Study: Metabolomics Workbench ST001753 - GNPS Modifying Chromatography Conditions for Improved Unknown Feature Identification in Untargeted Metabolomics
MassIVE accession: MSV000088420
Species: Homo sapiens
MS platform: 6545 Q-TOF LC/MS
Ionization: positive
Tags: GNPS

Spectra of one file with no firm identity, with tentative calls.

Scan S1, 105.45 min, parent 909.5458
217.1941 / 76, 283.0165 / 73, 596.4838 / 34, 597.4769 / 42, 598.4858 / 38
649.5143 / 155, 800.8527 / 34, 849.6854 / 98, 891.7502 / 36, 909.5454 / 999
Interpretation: Tentatively the lipid PI 38:4 (C47H83O13P, [M+Na]+). (p = 0.57)

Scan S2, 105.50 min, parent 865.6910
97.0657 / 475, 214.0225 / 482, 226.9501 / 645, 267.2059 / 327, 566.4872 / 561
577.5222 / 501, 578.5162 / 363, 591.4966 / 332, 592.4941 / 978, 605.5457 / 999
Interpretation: No confident match or formula.

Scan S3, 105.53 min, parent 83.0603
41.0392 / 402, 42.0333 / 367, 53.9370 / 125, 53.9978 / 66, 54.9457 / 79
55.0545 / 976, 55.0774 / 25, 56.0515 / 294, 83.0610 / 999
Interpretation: Composition C4H7N2+; not identified further.
